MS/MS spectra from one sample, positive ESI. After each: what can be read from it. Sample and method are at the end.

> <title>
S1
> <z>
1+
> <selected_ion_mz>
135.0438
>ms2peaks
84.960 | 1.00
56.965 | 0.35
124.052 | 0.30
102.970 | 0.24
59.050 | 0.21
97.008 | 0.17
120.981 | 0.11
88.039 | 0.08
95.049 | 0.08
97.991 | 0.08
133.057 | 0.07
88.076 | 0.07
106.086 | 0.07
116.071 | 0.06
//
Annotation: Likely calcium adduct ion: CaC2H11N2O2+. Confidence 0.87. It comes off at 0.5 min.

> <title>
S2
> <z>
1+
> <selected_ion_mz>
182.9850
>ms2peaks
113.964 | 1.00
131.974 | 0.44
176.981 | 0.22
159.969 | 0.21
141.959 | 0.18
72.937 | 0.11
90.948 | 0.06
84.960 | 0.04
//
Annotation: Likely inorganic or metal-containing ion. Confidence 0.80. It comes off at 0.6 min.

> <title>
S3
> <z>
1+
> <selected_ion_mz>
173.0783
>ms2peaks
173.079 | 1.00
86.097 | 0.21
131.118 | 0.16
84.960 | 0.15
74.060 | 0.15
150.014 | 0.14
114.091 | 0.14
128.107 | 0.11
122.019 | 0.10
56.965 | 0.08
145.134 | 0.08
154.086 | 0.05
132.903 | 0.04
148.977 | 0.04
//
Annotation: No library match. No formula scored well. It comes off at 0.7 min.

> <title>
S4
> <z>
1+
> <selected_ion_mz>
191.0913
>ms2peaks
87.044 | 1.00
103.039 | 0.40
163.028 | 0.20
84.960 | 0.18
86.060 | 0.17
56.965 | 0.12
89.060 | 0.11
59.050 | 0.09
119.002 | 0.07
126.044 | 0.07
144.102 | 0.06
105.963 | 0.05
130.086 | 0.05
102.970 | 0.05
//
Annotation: C8H15O5+; most likely C8H14O5 as [M+H]+. No structure assigned. Confidence 0.77. It comes off at 0.5 min.
Peaks:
  103.039 C4H7O3+ (loss of C4H8O2)
  89.060 C4H9O2+ (loss of C4H6O3)
  87.044 C4H7O2+ (loss of C4H8O3)
  59.050 C3H7O+ (loss of C5H8O4)

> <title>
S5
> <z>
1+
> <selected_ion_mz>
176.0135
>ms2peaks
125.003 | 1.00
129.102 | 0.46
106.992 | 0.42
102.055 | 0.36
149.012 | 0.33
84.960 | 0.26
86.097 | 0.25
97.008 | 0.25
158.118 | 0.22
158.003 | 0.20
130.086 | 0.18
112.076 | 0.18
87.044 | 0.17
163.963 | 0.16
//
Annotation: Likely calcium adduct ion: CaC6H6N3O+. Confidence 0.83. It comes off at 0.7 min.

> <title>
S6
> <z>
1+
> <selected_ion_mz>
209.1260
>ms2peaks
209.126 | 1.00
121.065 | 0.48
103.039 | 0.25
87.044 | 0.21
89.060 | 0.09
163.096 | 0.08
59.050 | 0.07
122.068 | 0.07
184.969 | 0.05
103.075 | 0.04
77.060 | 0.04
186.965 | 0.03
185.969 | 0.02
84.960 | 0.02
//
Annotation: [M+Na]+ of C9H18N2O2, probably N-(5-acetamidopentyl)acetamide, CC(=O)NCCCCCNC(C)=O. Another ion of the same compound would help confirm this. Confidence 0.71. It comes off at 0.6 min.
Peaks:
  209.126 C9H18N2NaO2+ precursor
  121.065 C8H9O+ (loss of CH9N2NaO)
  103.075 C5H11O2+ (loss of C4H7N2Na)
  87.044 C4H7O2+ (loss of C5H11N2Na)
  77.060 C3H9O2+ (loss of C6H9N2Na)
  59.050 C3H7O+ (loss of C6H11N2NaO)

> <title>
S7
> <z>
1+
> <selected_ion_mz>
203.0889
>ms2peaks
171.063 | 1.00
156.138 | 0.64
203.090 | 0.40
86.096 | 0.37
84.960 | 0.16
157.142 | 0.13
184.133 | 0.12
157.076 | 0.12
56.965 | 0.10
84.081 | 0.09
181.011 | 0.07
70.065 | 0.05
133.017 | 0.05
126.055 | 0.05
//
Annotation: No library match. No formula scored well. Precursor loses CH4O to 171.063. By mass alone: 84.081 C5H10N+, 70.065 C4H8N+. It comes off at 0.4 min.

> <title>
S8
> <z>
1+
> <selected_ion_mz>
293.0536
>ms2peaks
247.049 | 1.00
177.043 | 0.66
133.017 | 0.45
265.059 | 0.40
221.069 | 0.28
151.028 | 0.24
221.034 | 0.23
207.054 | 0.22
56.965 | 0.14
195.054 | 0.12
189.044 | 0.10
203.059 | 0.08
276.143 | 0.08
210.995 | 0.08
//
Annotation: Likely calcium adduct ion: CaC9H17O8+. Confidence 0.74. It comes off at 0.5 min.

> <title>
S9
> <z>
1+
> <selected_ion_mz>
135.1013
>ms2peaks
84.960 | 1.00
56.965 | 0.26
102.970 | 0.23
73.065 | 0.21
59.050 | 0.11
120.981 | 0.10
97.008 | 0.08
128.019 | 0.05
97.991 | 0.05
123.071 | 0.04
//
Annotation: The ion is C6H15O3+. Much of the strong signal is not assigned to this ion. It comes off at 0.7 min.

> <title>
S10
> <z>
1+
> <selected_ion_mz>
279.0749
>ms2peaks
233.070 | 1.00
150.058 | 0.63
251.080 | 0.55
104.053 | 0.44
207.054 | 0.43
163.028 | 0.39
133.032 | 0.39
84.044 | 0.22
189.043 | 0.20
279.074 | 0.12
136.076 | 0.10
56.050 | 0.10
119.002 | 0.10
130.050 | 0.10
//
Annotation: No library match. No formula scored well. Precursor loses CO to 251.080, CH2O2 to 233.070. By mass alone: 136.076 C8H10NO+, 130.050 C5H8NO3+, 84.044 C4H6NO+, 56.050 C3H6N+. Often a marker: 84.044 (glutamate or glutamine fragment); isomers are possible. It comes off at 0.6 min.

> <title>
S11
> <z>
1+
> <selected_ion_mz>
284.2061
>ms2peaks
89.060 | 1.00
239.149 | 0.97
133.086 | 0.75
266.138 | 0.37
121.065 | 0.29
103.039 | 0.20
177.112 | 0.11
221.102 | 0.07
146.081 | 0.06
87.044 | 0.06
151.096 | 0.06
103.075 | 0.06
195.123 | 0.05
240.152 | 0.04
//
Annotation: [M+NH4]+ of C12H26O6; best candidate, uncertain: 3,6,9,12,15-Pentaoxaheptadecan-1-ol, CCOCCOCCOCCOCCOCCO. Class: Organooxygen compounds. Confidence 0.52. It comes off at 0.6 min.
Peaks:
  239.149 C10H23O6+ (loss of C2H7N)
  195.123 C8H19O5+ (loss of C4H11NO)
  151.096 C6H15O4+ (loss of C6H15NO2)
  121.065 C8H9O+ (loss of C4H21NO5)
  103.075 C5H11O2+ (loss of C7H19NO4)
  103.039 C4H7O3+ (loss of C8H23NO3)
  89.060 C4H9O2+ (loss of C8H21NO4)
  87.044 C4H7O2+ (loss of C8H23NO4)
Candidates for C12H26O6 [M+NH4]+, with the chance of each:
  3,6,9,12,15-Pentaoxaheptadecan-1-ol, CCOCCOCCOCCOCCOCCO 0.52
  none of these 0.48

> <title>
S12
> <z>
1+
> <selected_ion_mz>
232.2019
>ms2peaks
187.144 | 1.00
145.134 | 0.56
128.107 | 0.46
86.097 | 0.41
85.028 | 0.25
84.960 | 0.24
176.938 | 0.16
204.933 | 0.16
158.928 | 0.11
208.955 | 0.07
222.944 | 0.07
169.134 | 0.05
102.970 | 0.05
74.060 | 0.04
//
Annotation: C11H26N3O2+; most likely C11H22N2O2 as [M+NH4]+. No structure assigned. Class: Carboxylic acids and derivatives. Confidence 0.85. It comes off at 0.7 min.
Peaks:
  187.144 C9H19N2O2+ (loss of C2H7N)
  169.134 C9H17N2O+ (loss of C2H9NO)
  145.134 C7H17N2O+ (loss of C4H9NO)
  128.107 C7H14NO+ (loss of C4H12N2O)
  86.097 C5H12N+ (loss of C6H14N2O2)
  85.028 C4H5O2+ (loss of C7H21N3)
  74.060 C3H8NO+ (loss of C8H18N2O)

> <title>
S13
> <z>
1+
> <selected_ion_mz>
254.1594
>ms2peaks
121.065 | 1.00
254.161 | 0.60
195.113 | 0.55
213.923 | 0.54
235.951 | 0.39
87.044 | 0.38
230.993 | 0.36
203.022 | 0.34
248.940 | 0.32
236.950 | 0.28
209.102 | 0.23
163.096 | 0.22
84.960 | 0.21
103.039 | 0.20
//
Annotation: The ion is C10H24NO6+. This scan alone may not settle the call. It comes off at 0.5 min.

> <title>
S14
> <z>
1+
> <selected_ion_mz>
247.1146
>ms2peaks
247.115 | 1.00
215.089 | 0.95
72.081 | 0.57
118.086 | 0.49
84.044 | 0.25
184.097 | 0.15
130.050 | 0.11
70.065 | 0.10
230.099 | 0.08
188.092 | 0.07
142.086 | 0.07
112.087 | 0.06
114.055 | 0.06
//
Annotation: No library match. No formula scored well. Precursor loses CH4O to 215.089. By mass alone: 118.086 C5H12NO2+, 114.055 C5H8NO2+, 112.087 C5H10N3+, 84.044 C4H6NO+. Often a marker: 84.044 (glutamate or glutamine fragment); isomers are possible. It comes off at 0.5 min.

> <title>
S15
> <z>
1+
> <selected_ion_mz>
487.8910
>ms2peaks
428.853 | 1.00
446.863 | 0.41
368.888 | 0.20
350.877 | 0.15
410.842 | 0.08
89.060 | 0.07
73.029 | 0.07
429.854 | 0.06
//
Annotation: Likely inorganic or metal-containing ion. Confidence 0.80. It comes off at 0.6 min.

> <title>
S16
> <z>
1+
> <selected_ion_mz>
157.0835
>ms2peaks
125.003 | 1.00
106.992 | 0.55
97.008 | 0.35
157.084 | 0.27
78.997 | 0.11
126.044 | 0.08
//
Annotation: Best ion formula, uncertain: C6H14NaO3+. This scan alone may not settle the call. Much of the strong signal is not assigned to this ion. It comes off at 0.5 min.

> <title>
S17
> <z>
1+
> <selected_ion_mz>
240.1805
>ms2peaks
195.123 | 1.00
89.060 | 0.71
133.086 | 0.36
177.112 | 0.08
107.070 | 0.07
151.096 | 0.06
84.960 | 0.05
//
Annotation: [M+NH4]+ of C10H22O5, probably 3,6,9,12-Tetraoxatetradecan-1-ol, CCOCCOCCOCCOCCO. Class: Organooxygen compounds. Confidence 0.73. It comes off at 0.4 min.
Peaks:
  195.123 C8H19O5+ (loss of C2H7N)
  177.112 C8H17O4+ (loss of C2H9NO)
  151.096 C6H15O4+ (piece *OCCOCCOCCO)
  107.070 C4H11O3+ (piece *OCCOCCO)
  89.060 C4H9O2+ (loss of C6H17NO3)
Candidates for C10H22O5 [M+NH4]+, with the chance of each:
  3,6,9,12-Tetraoxatetradecan-1-ol, CCOCCOCCOCCOCCO 0.73
  none of these 0.27

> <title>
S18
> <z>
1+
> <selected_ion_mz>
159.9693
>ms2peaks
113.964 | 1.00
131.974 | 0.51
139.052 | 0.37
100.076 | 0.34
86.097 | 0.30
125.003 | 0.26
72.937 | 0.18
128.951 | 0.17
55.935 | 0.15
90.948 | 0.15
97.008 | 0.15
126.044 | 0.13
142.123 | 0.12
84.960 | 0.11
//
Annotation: Likely iron adduct ion: FeC3H6NO3+. This scan alone may not settle the call. Confidence 0.95. It comes off at 0.6 min.

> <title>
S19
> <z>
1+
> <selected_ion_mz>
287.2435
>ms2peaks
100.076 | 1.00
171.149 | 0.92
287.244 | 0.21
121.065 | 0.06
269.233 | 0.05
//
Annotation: [M+H]+ of C14H30N4O2, probably N1,N12-Diacetylspermine, CC(=O)NCCCNCCCCNCCCNC(C)=O. Class: Carboximidic acids and derivatives. Confidence 0.73. It comes off at 0.5 min.
Peaks:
  287.244 C14H31N4O2+ precursor
  269.233 C14H29N4O+ (loss of H2O)
  171.149 C9H19N2O+ (piece *CCCCNCCCNC(C)=O)
  121.065 C8H9O+ (loss of C6H22N4O)
  100.076 C5H10NO+ (piece *CCCNC(C)=O)
Candidates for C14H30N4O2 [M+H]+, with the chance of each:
  N1,N12-Diacetylspermine, CC(=O)NCCCNCCCCNCCCNC(C)=O 0.73
  none of these 0.27

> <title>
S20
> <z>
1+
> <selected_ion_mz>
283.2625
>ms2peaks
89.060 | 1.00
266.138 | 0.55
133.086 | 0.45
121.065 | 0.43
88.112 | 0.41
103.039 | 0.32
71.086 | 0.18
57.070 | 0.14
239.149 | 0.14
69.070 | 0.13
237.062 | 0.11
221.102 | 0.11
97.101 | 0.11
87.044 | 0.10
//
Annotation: Best ion formula, uncertain: C18H35O2+. It comes off at 0.5 min.

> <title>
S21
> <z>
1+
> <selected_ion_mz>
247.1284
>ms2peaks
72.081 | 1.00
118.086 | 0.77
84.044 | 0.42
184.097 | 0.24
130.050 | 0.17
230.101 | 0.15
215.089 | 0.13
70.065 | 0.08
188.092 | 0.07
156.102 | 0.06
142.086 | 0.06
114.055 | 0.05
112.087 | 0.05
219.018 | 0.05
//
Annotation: [M+H]+ of C10H18N2O5; best candidate, uncertain: gamma-glutamylvaline, CC(C)C(NC(=O)CCC(N)C(=O)O)C(=O)O. Class: Carboxylic acids and derivatives. Confidence 0.69. It comes off at 0.5 min.
Peaks:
  188.092 C8H14NO4+ (loss of C2H5NO)
  184.097 C9H14NO3+ (loss of CH5NO2)
  156.102 C8H14NO2+ (loss of C2H5NO3)
  142.086 C7H12NO2+ (loss of C3H7NO3)
  130.050 C5H8NO3+ (loss of C5H11NO2)
  118.086 C5H12NO2+ (loss of C5H7NO3)
  114.055 C5H8NO2+ (loss of C5H11NO3)
  84.044 C4H6NO+ (loss of C6H13NO4)
  72.081 C4H10N+ (loss of C6H9NO5)
  70.065 C4H8N+ (loss of C6H11NO5)
Candidates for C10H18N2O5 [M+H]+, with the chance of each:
  gamma-glutamylvaline, CC(C)C(NC(=O)CCC(N)C(=O)O)C(=O)O 0.69
  2-amino-5-[[(1S)-1-carboxybutyl]amino]-5-oxopentanoic acid, CCCC(NC(=O)CCC(N)C(=O)O)C(=O)O 0.04
  none of these 0.27

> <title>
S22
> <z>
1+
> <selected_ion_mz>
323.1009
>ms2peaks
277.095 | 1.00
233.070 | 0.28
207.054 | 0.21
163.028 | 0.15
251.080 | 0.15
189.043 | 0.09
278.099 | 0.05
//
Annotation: Likely metal adduct ion. Confidence 0.51. It comes off at 0.6 min.

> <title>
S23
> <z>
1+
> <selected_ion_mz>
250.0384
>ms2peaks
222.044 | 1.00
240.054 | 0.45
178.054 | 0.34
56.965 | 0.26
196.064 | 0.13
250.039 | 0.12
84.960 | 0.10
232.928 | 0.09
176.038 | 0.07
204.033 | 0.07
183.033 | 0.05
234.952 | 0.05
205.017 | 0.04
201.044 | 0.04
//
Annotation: Likely calcium adduct ion: CaC10H12NO4+. Confidence 0.94. It comes off at 0.5 min.

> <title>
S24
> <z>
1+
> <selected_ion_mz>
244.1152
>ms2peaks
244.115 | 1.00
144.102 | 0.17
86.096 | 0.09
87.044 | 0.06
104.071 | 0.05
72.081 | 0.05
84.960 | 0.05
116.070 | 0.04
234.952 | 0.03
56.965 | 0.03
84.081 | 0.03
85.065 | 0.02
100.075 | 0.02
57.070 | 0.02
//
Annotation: Best ion formula, uncertain: C9H19NNaO5+. Another ion of the same compound would help confirm this. Confidence 0.68. It comes off at 0.5 min.
Peaks:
  244.115 C9H19NNaO5+ precursor
  144.102 C7H14NO2+ (loss of C2H5NaO3)
  116.070 C5H10NO2+ (loss of C4H9NaO3)
  104.071 C4H10NO2+ (loss of C5H9NaO3)
  100.075 C5H10NO+ (loss of C4H9NaO4)
  87.044 C4H7O2+ (loss of C5H12NNaO3)
  86.096 C5H12N+ (loss of C4H7NaO5)
  85.065 C5H9O+ (loss of C4H10NNaO4)
  84.081 C5H10N+ (loss of C4H9NaO5)
  72.081 C4H10N+ (loss of C5H9NaO5)
  57.070 C4H9+ (loss of C5H10NNaO5)

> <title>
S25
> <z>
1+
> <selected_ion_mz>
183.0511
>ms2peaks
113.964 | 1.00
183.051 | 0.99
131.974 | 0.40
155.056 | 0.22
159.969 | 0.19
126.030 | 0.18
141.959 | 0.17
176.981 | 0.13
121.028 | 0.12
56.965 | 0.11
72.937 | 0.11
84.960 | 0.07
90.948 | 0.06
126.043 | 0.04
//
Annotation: Best ion formula, uncertain: C6H7N4O3+. Much of the strong signal is not assigned to this ion. It comes off at 0.5 min.

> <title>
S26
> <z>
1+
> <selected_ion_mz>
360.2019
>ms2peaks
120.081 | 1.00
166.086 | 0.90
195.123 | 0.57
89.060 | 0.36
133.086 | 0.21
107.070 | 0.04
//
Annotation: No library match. Tentative formulas, best first: C17H30NO7+ (84% of fragment height). If C17H30NO7+: peaks explained: 195.123 C8H19O5+, 166.086 C9H12NO2+, 107.070 C4H11O3+, 89.060 C4H9O2+. It comes off at 0.5 min.

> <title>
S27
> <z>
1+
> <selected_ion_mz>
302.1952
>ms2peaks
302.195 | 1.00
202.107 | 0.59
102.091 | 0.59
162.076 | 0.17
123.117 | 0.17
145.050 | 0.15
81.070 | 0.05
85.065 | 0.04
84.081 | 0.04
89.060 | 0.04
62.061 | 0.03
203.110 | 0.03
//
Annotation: [M+H]+ of C15H27NO5; best candidate, uncertain: CC1(C)CC(O)CC(C)(C)N1CCOC(=O)CCC(=O)O. Confidence 0.58. It comes off at 0.6 min.
Peaks:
  302.195 C15H28NO5+ precursor
  202.107 C9H16NO4+ (loss of C6H12O)
  162.076 C6H12NO4+ (loss of C9H16O)
  145.050 C6H9O4+ (loss of C9H19NO)
  123.117 C9H15+ (loss of C6H13NO5)
  102.091 C5H12NO+
  89.060 C4H9O2+
  85.065 C5H9O+
  84.081 C5H10N+
  81.070 C6H9+
  62.061 C2H8NO+
Candidates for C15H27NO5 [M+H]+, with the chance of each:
  CC1(C)CC(O)CC(C)(C)N1CCOC(=O)CCC(=O)O 0.58
  CC1(C)CC(OC(=O)CCC(=O)O)CC(C)(C)N1CCO 0.05
  none of these 0.37

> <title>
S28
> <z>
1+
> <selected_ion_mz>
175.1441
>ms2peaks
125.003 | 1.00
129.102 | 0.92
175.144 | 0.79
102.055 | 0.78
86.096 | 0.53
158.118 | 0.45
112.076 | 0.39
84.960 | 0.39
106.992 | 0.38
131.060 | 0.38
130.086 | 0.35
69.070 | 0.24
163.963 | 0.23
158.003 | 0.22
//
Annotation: The ion is C8H19N2O2+. Confidence 1.00. It comes off at 0.7 min.
Peaks:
  175.144 C8H19N2O2+ precursor
  158.118 C8H16NO2+ (loss of NH3)
  130.086 C6H12NO2+ (loss of C2H7N)
  129.102 C6H13N2O+ (loss of C2H6O)
  112.076 C6H10NO+ (loss of C2H9NO)
  102.055 C4H8NO2+ (loss of C4H11N)
  86.096 C5H12N+ (loss of C3H7NO2)
  69.070 C5H9+ (loss of C3H10N2O2)

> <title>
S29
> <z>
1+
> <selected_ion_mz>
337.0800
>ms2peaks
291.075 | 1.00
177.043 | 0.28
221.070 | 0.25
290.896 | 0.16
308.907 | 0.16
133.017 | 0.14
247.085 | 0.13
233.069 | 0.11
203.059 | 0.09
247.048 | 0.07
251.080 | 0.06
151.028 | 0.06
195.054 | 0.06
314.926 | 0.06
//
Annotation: Likely metal adduct ion. Confidence 0.57. It comes off at 0.6 min.

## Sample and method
Organism: Homo sapiens
MS platform: Q Exactive
Study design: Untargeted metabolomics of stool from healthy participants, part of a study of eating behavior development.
Run details: clinical group: healthy; extract: ethanol-water (9:1); method: C18 RP-UHPLC, Q Exactive, positive mode; material: stool
Study: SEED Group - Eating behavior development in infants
